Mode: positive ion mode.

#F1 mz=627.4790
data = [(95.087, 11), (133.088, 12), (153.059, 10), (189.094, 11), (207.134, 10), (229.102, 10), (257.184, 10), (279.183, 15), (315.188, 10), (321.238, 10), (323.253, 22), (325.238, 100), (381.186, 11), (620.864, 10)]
Tentatively the lipid MG 14:0 (C17H34O4, [2M+Na]+). This ion alone may not settle the call. Confidence 0.69. RT = 405 s.
Assigned peaks: 325.238 = C19H33O4+; 323.253 = C18H36NaO3+; 321.238 = C18H34NaO3+; 207.134 = C11H20NaO2+

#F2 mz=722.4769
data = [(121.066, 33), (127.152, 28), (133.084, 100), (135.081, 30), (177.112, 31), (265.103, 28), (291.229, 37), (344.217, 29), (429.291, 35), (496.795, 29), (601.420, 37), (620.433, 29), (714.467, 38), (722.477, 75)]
Small ions: 135.081 C9H11O+. No formula scored well. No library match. RT = 385 s

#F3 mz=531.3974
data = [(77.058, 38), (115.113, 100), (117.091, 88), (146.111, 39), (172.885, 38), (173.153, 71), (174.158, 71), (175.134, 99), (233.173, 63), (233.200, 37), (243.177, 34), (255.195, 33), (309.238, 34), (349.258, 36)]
Small ions: 115.113 C7H15O+. No formula scored well. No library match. RT = 523 s

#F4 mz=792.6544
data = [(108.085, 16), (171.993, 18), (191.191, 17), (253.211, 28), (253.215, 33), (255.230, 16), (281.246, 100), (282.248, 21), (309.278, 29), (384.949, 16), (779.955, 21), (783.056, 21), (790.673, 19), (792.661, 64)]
No formula scored well. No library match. RT = 566 s

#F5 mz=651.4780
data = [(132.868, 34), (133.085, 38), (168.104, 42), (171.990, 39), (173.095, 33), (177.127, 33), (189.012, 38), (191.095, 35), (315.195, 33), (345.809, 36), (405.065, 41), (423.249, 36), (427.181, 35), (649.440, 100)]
Ion formula probably C33H67N2O10+. This ion alone may not settle the call. Confidence 0.77. RT = 400 s.
Assigned peaks: 315.195 = C20H27O3+; 177.127 = C12H17O+; 173.095 = C12H13O+; 133.085 = C6H13O3+

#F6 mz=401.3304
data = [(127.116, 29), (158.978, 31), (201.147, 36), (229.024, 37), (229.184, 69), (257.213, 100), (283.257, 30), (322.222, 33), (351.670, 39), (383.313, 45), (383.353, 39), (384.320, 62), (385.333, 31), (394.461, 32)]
No formula scored well. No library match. RT = 502 s

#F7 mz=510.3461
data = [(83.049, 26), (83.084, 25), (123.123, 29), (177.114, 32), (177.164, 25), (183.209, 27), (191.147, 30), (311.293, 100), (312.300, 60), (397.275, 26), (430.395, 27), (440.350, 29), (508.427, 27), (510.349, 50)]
No formula scored well. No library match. RT = 426 s

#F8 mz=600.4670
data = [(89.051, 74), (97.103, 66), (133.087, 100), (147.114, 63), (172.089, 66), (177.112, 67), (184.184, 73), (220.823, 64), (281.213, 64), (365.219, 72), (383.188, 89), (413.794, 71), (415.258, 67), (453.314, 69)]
Ion formula probably C30H66NO10+. Some main peaks are unassigned, so the spectrum may be mixed. RT = 404 s

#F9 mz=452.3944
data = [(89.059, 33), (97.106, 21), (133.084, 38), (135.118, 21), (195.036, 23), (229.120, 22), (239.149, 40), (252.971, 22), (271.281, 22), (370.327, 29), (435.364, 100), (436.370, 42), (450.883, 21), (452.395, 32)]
Ion formula probably C24H54NO6+. RT = 450 s

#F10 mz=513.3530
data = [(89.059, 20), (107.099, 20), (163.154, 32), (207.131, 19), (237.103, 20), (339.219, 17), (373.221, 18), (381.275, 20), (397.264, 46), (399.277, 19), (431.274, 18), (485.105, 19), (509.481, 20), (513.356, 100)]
Small ions: 163.154 C6H19N4O+, 89.059 C4H9O2+. Possible markers: 89.059 (polyethylene glycol unit). No formula scored well. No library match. RT = 442 s

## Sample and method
Sample origin: Homo sapiens
Acquired on: maXis
Clinical group: healthy
Treatment: common beauty products applied
Material: skin swab, Arm
Time: week 5.5
Method: C18 positive ESI, maXis Q-TOF
Title: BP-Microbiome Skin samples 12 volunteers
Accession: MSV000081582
